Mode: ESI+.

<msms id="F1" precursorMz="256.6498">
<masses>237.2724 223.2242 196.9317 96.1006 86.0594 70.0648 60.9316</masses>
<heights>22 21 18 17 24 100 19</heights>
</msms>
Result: No confident formula. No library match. Observed at 11.8 min. Energy setting: 35.

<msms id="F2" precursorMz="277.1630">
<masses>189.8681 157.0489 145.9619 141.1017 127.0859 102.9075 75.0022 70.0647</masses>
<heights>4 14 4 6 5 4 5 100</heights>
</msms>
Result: No confident formula. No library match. The spectrum may be mixed. Observed at 11.5 min. Energy setting: 35.

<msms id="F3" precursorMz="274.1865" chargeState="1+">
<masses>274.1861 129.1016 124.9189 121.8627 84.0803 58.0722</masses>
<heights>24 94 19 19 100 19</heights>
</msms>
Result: No confident formula. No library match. Observed at 12.1 min. Energy setting: 35.

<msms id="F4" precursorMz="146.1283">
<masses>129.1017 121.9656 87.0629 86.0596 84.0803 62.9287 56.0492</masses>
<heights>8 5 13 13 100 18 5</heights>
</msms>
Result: [M+H]+ of C6H15N3O; best candidate, uncertain: Lysinamide, NCCCCC(N)C(N)=O. Class: Carboxylic acids and derivatives. Observed at 12.0 min. Energy setting: 35.
Chance of each structure for C6H15N3O [M+H]+: 63% Lysinamide, NCCCCC(N)C(N)=O; 37% something else
Fragment ions: 129.1017 C6H13N2O+; 86.0596 C4H8NO+; 84.0803 C5H10N+; 56.0492 C3H6N+

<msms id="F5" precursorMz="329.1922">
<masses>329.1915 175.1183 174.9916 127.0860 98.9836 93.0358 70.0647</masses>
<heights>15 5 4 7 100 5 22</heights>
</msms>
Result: No confident formula. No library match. The spectrum may be mixed. Observed at 11.7 min. Energy setting: 35.

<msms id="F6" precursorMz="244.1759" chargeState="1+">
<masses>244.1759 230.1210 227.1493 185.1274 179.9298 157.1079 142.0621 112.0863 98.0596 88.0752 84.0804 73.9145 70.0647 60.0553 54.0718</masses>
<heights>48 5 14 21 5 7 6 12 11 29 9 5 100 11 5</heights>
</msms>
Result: [M+H]+ of C10H21N5O2; best candidate, uncertain: 2-[(4S)-4-amino-5-morpholin-4-yl-5-oxopentyl]guanidine, NC(N)=NCCCC(N)C(=O)N1CCOCC1. Class: Carboxylic acids and derivatives. Observed at 11.5 min. Energy setting: 35.
Chance of each structure for C10H21N5O2 [M+H]+: 59% 2-[(4S)-4-amino-5-morpholin-4-yl-5-oxopentyl]guanidine, NC(N)=NCCCC(N)C(=O)N1CCOCC1; 4% NC(N)=NCCCC(N)C(=O)N1CCC(O)C1 (in silico); 37% something else
Fragment ions: 244.1759 precursor; 227.1493 C10H19N4O2+; 185.1274 C9H17N2O2+; 157.1079 C6H13N4O+; 112.0863 C5H10N3+; 98.0596 C5H8NO+; 88.0752 C4H10NO+; 84.0804 C5H10N+; 70.0647 C4H8N+

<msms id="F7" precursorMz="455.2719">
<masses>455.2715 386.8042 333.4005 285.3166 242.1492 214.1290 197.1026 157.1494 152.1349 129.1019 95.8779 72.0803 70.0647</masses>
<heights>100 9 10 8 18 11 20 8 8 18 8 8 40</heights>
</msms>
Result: No confident formula. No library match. Observed at 11.6 min. Energy setting: 35.

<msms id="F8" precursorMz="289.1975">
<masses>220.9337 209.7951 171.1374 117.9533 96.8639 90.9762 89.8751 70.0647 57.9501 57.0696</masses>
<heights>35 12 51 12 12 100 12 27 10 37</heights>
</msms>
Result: Tentative composition C11H25N6O3+. This ion alone may not settle the call. Some main peaks are unassigned, so the spectrum may be mixed. The spectrum may be mixed. Observed at 11.5 min. Energy setting: 35.

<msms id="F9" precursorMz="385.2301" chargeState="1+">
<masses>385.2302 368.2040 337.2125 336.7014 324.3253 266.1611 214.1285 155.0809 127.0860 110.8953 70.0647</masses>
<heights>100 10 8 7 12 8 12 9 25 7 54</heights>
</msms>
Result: Neutral losses: NH3 to 368.2040. No confident formula. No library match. Observed at 11.8 min. Energy setting: 35.

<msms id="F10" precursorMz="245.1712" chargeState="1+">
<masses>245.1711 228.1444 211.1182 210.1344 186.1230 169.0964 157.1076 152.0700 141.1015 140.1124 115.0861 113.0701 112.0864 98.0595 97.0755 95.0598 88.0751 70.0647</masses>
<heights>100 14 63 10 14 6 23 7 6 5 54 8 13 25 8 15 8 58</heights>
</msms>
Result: Neutral losses: NH3 to 228.1444, H2O + NH3 to 210.1344. No confident formula. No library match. Observed at 11.8 min. Energy setting: 35.

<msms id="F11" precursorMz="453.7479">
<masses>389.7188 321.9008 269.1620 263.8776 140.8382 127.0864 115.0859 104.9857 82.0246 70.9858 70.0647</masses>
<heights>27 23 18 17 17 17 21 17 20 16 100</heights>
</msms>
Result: No confident formula. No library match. Observed at 11.6 min. Energy setting: 35.

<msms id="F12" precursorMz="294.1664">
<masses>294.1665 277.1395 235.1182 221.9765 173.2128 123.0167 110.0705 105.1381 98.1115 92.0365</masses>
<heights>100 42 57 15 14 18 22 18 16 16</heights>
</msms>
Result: Neutral losses: NH3 to 277.1395. No confident formula. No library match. Observed at 11.5 min. Energy setting: 35.

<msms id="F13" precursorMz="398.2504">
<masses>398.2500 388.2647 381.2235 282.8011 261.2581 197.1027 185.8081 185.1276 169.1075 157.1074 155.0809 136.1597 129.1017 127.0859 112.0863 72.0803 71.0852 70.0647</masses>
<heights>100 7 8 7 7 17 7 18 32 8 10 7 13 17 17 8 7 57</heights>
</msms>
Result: Neutral losses: NH3 to 381.2235. No confident formula. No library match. Observed at 11.6 min. Energy setting: 35.

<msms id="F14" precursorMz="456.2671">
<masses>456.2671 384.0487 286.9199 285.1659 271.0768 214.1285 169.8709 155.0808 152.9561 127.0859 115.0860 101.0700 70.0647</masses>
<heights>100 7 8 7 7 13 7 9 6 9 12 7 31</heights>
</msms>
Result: No confident formula. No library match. Observed at 11.8 min. Energy setting: 35.

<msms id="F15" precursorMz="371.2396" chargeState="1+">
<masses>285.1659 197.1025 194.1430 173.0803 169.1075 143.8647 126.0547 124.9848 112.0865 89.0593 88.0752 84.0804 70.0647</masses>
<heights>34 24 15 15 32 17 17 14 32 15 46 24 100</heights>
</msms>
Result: No confident formula. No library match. The spectrum may be mixed. Observed at 11.7 min. Energy setting: 35.

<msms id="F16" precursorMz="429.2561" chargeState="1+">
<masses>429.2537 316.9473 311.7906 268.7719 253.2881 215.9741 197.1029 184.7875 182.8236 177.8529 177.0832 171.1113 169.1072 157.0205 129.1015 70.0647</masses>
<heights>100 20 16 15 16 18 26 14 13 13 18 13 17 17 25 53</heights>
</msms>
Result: No confident formula. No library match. Observed at 11.7 min. Energy setting: 35.

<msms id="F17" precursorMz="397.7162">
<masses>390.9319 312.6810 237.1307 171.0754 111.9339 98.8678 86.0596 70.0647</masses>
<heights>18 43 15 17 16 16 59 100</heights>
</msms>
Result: No confident formula. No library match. Observed at 11.7 min. Energy setting: 35.

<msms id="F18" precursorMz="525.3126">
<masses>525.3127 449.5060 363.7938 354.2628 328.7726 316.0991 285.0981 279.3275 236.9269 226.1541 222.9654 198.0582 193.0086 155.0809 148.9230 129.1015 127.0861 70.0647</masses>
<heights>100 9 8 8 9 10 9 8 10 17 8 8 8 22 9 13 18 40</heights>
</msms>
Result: No confident formula. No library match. The spectrum may be mixed. Observed at 11.6 min. Energy setting: 35.

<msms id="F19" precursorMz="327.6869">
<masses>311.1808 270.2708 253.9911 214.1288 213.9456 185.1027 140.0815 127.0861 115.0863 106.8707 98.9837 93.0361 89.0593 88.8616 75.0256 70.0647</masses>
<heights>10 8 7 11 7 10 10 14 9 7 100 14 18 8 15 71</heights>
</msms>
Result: No confident formula. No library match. The spectrum may be mixed. Observed at 11.6 min. Energy setting: 35.

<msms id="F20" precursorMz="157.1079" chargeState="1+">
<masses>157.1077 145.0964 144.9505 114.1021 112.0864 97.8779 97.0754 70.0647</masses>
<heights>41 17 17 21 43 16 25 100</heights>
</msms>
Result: Ion formula C6H13N4O+; adduct and structure open. Observed at 11.9 min. Energy setting: 35.
Chance of each structure: 30% Arginine, NC(N)=NCCCC(N)C(=O)O as [M+H-H2O]+; 7% 1-carbamimidoylpyrrolidine-2-carboxamide, N=C(N)N1CCCC1C(N)=O as [M+H]+; 6% 3-amino-2-oxopiperidine-1-carboximidamide, N=C(N)N1CCCC(N)C1=O as [M+H]+; 5% 2-amino-4-(3-aminopropyl)-1,4-dihydroimidazol-5-one, NCCCC1N=C(N)NC1=O as [M+H]+; 52% something else
Fragment ions: 157.1077 precursor; 114.1021 C5H12N3+; 112.0864 C5H10N3+; 97.0754 C5H9N2+; 70.0647 C4H8N+

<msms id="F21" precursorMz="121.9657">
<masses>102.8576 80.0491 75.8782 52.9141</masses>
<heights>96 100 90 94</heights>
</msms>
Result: Likely inorganic or metal-containing ion. Observed at 12.0 min. Energy setting: 35.

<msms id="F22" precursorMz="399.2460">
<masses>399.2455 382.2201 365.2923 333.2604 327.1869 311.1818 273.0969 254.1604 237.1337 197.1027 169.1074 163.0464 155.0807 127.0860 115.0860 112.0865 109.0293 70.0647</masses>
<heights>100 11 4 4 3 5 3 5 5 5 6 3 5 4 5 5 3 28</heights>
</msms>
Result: Neutral losses: NH3 to 382.2201. No confident formula. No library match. Observed at 11.7 min. Energy setting: 35.

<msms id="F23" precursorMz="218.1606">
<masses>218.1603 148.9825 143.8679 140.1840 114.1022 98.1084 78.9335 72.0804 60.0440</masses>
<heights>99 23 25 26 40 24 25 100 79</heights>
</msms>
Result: No confident formula. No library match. Observed at 11.5 min. Energy setting: 35.

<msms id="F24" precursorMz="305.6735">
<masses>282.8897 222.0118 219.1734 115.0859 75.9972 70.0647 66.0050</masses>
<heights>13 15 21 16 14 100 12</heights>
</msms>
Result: No confident formula. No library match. Observed at 11.9 min. Energy setting: 35.

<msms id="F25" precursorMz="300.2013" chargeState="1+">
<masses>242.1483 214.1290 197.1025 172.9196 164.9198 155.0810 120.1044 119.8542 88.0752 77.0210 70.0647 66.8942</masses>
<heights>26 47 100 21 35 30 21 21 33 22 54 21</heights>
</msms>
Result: No confident formula. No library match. Observed at 11.8 min. Energy setting: 35.

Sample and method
Organism: Homo sapiens
Acquired on: Obitrap ID-X Tribrid
Run details: material: tibial bone; time: 834 days post-mortem; method: HILIC, positive ESI, metabolomics; clinical group: deceased body donor; decomposition stage: Skeletonised
Title: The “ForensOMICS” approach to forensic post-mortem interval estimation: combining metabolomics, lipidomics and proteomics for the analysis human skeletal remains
